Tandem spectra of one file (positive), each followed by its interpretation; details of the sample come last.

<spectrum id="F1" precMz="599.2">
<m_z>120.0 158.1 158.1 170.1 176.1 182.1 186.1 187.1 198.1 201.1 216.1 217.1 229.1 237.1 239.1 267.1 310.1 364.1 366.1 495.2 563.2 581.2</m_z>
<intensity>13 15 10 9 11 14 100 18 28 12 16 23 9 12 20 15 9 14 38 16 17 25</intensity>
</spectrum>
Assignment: C33H35N4O7+; most likely C33H34N4O7 as [M+H]+. No structure assigned. Elutes at 3.4 min.
Structure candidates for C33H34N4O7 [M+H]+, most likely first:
- COC1C2(O)C(=O)N3C=CC(C)(C)c4[nH]c5cc(O)ccc5c4C=C3C(=O)N2C23C(CO)C(C)(C)N2c2ccccc2C13O (in silico) 0.08
- Chrokaramine D, COC1C2(O)C(=O)N3C=CC(C)(C)c4[nH]c5ccccc5c4C=C3C(=O)N2C23C(CO)C(C)(C)N2c2ccc(O)cc2C13O 0.08
- COC1C2(O)C(=O)N3C=CC(C)(CO)c4[nH]c5ccccc5c4C=C3C(=O)N2C23C(CO)C(C)(C)N2c2ccccc2C13O (in silico) 0.06
- something else 0.78

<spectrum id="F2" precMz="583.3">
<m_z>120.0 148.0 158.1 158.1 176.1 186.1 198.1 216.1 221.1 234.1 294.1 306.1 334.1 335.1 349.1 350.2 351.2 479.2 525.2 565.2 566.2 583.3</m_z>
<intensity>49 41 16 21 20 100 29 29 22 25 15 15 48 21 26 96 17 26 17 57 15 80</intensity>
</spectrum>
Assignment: [M+H]+ of C33H34N4O6; best candidate, uncertain: Okaramine D, COC1C2(O)C(=O)N3C=CC(C)(C)c4[nH]c5ccccc5c4C=C3C(=O)N2C23C(CO)C(C)(C)N2c2ccccc2C13O. Likely class: Indoles and derivatives. Elutes at 3.5 min.
Structure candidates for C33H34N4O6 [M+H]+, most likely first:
- Okaramine D, COC1C2(O)C(=O)N3C=CC(C)(C)c4[nH]c5ccccc5c4C=C3C(=O)N2C23C(CO)C(C)(C)N2c2ccccc2C13O 0.59
- something else 0.41

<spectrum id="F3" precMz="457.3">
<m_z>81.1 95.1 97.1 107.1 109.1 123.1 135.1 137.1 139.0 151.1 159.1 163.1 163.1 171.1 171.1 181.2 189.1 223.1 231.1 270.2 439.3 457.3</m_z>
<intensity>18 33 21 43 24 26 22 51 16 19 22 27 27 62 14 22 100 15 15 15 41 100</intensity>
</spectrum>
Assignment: Ion formula probably C28H41O5+. A better scan would help confirm this. Elutes at 4.4 min.
Structure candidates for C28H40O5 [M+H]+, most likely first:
- Aszonapyrone A, C=C1CCC2C(C)(CCC3C(C)(C)C(OC(C)=O)CCC32C)C1Cc1c(O)cc(C)oc1=O 0.18
- Chevalone C, CC(=O)OC1CCC2(C)C(CCC3(C)C4Cc5c(oc(C)cc5=O)OC4(C)CCC32)C1(C)C 0.13
- Chevalone B, CC(=O)OC1CCC2(C)C(CCC3(C)C4Cc5c(cc(C)oc5=O)OC4(C)CCC32)C1(C)C 0.08
- Sartorypyrone A, C=C1CCC(OC(C)=O)C(C)(C)C1CCC(C)=CCCC(C)=CCc1c(O)cc(C)oc1=O 0.04
- sartorypyrone G, C=C1CCC2C(C)(C)C(OC(C)=O)CCC2(C)C1CCC(C)=CCc1c(O)cc(C)oc1=O 0.03
- something else 0.54

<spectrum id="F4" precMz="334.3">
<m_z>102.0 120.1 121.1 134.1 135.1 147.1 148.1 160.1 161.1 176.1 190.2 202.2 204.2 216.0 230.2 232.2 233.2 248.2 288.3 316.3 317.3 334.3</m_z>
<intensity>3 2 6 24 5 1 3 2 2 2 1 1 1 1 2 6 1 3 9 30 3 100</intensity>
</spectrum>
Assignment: Ion formula probably C21H36NO2+. Elutes at 3.3 min.

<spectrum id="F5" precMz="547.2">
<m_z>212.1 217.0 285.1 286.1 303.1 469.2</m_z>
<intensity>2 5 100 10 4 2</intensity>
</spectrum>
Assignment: Ion formula probably C30H36NaO8+. Elutes at 3.7 min.

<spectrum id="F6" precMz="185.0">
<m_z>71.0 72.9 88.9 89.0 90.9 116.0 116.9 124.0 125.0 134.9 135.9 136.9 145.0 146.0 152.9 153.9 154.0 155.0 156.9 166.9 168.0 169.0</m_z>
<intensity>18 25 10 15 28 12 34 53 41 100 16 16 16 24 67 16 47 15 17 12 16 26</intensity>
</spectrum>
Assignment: Likely inorganic or metal-containing ion. Elutes at 8.3 min.

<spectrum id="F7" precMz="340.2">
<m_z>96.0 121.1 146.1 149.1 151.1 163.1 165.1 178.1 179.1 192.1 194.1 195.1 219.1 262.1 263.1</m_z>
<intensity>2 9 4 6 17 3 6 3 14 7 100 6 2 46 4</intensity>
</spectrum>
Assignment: Ion formula probably C20H22NO4+. Elutes at 3.3 min.

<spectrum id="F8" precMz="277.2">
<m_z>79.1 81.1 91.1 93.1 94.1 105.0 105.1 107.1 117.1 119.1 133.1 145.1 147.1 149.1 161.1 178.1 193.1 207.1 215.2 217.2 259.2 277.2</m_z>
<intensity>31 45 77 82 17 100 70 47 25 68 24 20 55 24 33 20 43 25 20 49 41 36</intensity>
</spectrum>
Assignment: Ion formula probably C18H29O2+. Elutes at 3.7 min.

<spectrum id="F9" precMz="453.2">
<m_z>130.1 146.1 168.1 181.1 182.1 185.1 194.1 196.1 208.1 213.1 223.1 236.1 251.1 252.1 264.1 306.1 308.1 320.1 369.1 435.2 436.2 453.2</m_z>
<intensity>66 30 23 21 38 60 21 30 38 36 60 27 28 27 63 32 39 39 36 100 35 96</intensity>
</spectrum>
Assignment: [M+H]+ of C27H24N4O3, probably Okaramine I, CC1(C)C=CN2C(=O)C3CC4(O)c5ccccc5NC4N3C(=O)C2=Cc2c1[nH]c1ccccc21. Elutes at 3.1 min.
Structure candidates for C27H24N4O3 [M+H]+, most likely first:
- Okaramine I, CC1(C)C=CN2C(=O)C3CC4(O)c5ccccc5NC4N3C(=O)C2=Cc2c1[nH]c1ccccc21 0.71
- something else 0.29

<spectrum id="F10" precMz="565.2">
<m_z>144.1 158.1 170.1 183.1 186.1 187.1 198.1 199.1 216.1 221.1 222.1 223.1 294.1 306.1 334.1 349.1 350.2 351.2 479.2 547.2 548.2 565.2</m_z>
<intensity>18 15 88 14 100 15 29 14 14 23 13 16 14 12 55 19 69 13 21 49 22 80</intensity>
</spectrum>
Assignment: C33H33N4O5+; most likely C33H32N4O5 as [M+H]+. No structure assigned. Likely class: Indoles and derivatives. Elutes at 3.2 min.

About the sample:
Instrument: Maxis II HD Bruker q-TOF
Run type: standard
Study: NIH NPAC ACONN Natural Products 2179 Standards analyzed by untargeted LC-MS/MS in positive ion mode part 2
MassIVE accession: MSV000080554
